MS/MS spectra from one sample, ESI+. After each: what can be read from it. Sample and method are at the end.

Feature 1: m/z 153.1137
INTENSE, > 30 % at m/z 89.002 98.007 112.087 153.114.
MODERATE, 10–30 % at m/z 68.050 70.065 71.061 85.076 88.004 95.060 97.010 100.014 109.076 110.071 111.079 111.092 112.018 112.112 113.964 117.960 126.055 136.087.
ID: Ion formula probably C7H13N4+. RT = 407 s.
Peak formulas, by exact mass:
  68.050: C4H6N+ loss of C3H7N3
  70.065: C4H8N+ loss of C3H5N3
  71.061: C3H7N2+ loss of C4H6N2
  85.076: C4H9N2+ loss of C3H4N2
  95.060: C5H7N2+ loss of C2H6N2
  109.076: C6H9N2+ loss of CH4N2
  110.071: C5H8N3+ loss of C2H5N
  111.092: C6H11N2+ loss of CH2N2
  112.087: C5H10N3+ loss of C2H3N
  136.087: C7H10N3+ loss of NH3
  153.114: C7H13N4+ (precursor)

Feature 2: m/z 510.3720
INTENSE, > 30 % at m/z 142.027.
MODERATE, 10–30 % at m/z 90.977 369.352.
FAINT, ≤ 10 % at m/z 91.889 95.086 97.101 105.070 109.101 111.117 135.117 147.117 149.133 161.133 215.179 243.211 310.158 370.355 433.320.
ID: Tentatively CC(C)CCCC(C)C1CCC2C3CC=C4CC(OP(=O)(O)OCCN)CCC4(C)C3CCC12C or a related isomer (C29H52NO4P, [M+H]+). Likely class: Steroids and steroid derivatives. RT = 380 s.
Peak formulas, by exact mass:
  95.086: C7H11+
  97.101: C7H13+
  105.070: C8H9+
  109.101: C8H13+
  111.117: C8H15+
  135.117: C10H15+
  142.027: C2H9NO4P+
  147.117: C11H15+
  149.133: C11H17+
  161.133: C12H17+
  215.179: C16H23+
  243.211: C18H27+
  310.158: C16H25NO3P+
  369.352: C27H45+

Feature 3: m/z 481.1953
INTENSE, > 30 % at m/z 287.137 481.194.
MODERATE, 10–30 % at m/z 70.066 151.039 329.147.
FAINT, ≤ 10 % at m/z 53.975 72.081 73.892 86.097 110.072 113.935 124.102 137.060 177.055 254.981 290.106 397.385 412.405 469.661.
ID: Ion formula probably C24H30N2NaO7+. Likely class: Cinnamic acids and derivatives. This ion alone may not settle the call. RT = 175 s.
Peak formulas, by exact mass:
  70.066: C4H8N+
  72.081: C4H10N+
  86.097: C5H12N+
  137.060: C8H9O2+
  151.039: C8H7O3+
  177.055: C10H9O3+
  287.137: C14H20N2NaO3+
  329.147: C16H22N2NaO4+
  481.194: C24H30N2NaO7+ (precursor)

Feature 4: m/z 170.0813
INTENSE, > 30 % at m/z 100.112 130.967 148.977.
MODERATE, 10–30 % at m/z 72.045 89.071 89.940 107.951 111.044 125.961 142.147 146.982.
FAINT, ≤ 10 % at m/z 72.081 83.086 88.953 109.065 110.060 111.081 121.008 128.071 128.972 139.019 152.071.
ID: Ion formula probably C8H12NO3+. This ion alone may not settle the call. Some main peaks are unassigned, so the spectrum may be mixed. RT = 539 s

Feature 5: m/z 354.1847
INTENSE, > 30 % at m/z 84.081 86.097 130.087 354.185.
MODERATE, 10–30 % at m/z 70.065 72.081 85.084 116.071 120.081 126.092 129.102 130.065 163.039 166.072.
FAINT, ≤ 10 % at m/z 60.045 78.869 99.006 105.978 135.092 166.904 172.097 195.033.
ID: Composition C17H28N3O3S+; not identified further. This scan alone may not settle the call. RT = 132 s.
Peak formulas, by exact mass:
  60.045: C2H6NO+
  70.065: C4H8N+
  72.081: C4H10N+
  84.081: C5H10N+
  86.097: C5H12N+
  116.071: C5H10NO2+
  120.081: C8H10N+
  126.092: C7H12NO+
  129.102: C6H13N2O+
  130.065: C9H8N+
  130.087: C6H12NO2+
  135.092: C8H11N2+
  163.039: C9H7O3+
  172.097: C8H14NO3+
  354.185: C17H28N3O3S+ (precursor)

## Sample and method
Sample origin: Mus musculus
Instrument: Q Exactive
Preparation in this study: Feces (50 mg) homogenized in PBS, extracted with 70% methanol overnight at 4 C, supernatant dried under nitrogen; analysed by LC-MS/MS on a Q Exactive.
This injection: treatment: mono-colonized with Parabacteroides merdae; material: feces
Title: Mono-Colonized GF Reporter Mice
Tags: Germ-free, Mouse
